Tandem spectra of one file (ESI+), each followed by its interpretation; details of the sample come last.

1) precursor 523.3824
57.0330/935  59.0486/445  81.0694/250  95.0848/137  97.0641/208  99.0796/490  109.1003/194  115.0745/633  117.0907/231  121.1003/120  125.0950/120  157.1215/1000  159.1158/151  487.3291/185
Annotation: Likely formula C27H54O9 ([M+H]+, ion C27H55O9+). Class: Organooxygen compounds. Estimated probability 0.85. Eluted at 9.2 min.
Candidates, with the chance of each: 0.16 PPG (9), CC(O)COC(C)COC(C)COC(C)COC(C)COC(C)COC(C)COC(C)COC(C)CO as [M+H-H2O]+; 0.14 C=CCOCC(C)OCC(C)OCC(C)OCC(C)OCC(C)OCC(C)OCC(C)OCC(C)O as [M+H]+ (in silico); 0.03 C=CCOC(C)COC(C)COC(C)COC(C)COC(C)COC(C)COC(C)COC(C)CO as [M+H]+ (in silico); 0.67 none of these
Annotated peaks: m/z 159.1158 C12H15+; m/z 157.1215 C9H17O2+; m/z 125.0950 C8H13O+; m/z 121.1003 C9H13+; m/z 117.0907 C6H13O2+; m/z 115.0745 C6H11O2+; m/z 109.1003 C8H13+; m/z 99.0796 C6H11O+; m/z 97.0641 C6H9O+; m/z 95.0848 C7H11+; m/z 81.0694 C6H9+; m/z 59.0486 C3H7O+; m/z 57.0330 C3H5O+

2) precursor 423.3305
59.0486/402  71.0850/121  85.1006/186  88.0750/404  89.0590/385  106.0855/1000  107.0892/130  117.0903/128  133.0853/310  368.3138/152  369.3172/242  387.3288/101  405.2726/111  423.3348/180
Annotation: Ion formula C22H47O7+; adduct and structure open. Eluted at 9.2 min.

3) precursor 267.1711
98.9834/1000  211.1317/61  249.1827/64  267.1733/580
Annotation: Likely formula C12H27O4P ([M+H]+, ion C12H28O4P+). Class: Organic phosphoric acids and derivatives. Estimated probability 0.78. Eluted at 9.2 min.
Candidates for C12H27O4P [M+H]+, with the chance of each: 0.30 Tributyl phosphate, CCCCOP(=O)(OCCCC)OCCCC; 0.05 Triisobutyl phosphate, CC(C)COP(=O)(OCC(C)C)OCC(C)C; 0.65 none of these
Annotated peaks: m/z 267.1733 C12H28O4P+ (precursor); m/z 98.9834 H4O4P+

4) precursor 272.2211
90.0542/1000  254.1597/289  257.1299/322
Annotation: Likely formula C15H29NO3 ([M+H]+, ion C15H30NO3+). Class: Carboxylic acids and derivatives. Estimated probability 0.78. Eluted at 9.2 min.
Candidates for C15H29NO3 [M+H]+, with the chance of each: 0.30 N-Dodecanoyl-N-methylglycine, CCCCCCCCCCCC(=O)N(C)CC(=O)O; 0.05 2-(dodecanoylamino)propanoic acid, CCCCCCCCCCCC(=O)NC(C)C(=O)O; 0.65 none of these
Annotated peaks: m/z 90.0542 C3H8NO2+

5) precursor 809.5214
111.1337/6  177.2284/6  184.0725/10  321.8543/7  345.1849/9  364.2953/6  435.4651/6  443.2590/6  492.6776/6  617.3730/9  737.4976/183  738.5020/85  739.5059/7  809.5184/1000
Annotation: Tentative composition C39H78NaO15+. This ion alone may not settle the call. Estimated probability 0.73. Eluted at 9.3 min.

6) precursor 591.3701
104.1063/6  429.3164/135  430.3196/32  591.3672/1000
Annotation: Tentative composition C28H56NaO11+. This ion alone may not settle the call. Estimated probability 0.51. Eluted at 9.3 min.
Annotated peaks: m/z 591.3672 C28H56NaO11+ (precursor); m/z 429.3164 C22H46NaO6+

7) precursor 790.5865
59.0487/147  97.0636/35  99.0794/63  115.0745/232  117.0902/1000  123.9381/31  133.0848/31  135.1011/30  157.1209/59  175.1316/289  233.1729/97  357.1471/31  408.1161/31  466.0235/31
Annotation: Likely CC(O)COC(C)COC(C)COC(C)COC(C)COC(C)COC(C)COC(C)COC(C)COC(C)COC(C)COC(C)COC(C)CO (C39H80O14, [M+NH4]+). Class: Organooxygen compounds. Estimated probability 0.73. Eluted at 9.3 min.
Candidates for C39H80O14 [M+NH4]+, with the chance of each: 0.73 CC(O)COC(C)COC(C)COC(C)COC(C)COC(C)COC(C)COC(C)COC(C)COC(C)COC(C)COC(C)COC(C)CO; 0.27 none of these
Annotated peaks: m/z 233.1729 C12H25O4+; m/z 175.1316 C9H19O3+; m/z 157.1209 C9H17O2+; m/z 117.0902 C6H13O2+; m/z 115.0745 C6H11O2+; m/z 99.0794 C6H11O+; m/z 59.0487 C3H7O+

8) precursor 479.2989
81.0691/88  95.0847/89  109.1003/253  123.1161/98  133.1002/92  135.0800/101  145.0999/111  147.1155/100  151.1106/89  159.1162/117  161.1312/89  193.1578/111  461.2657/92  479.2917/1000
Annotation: Formula candidates: C27H43O7+ (91% of fragment height). Assuming C27H43O7+: main product ions: 193.1578 C13H21O+, 161.1312 C12H17+, 159.1162 C12H15+, 151.1106 C10H15O+, 147.1155 C11H15+, 145.0999 C11H13+, 135.0800 C9H11O+, 133.1002 C10H13+, 123.1161 C9H15+, 109.1003 C8H13+, 95.0847 C7H11+, 81.0691 C6H9+. Eluted at 9.4 min.

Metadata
Source given for the study: environmental samples
Acquired on: LTQ Orbitrap Elite
Sample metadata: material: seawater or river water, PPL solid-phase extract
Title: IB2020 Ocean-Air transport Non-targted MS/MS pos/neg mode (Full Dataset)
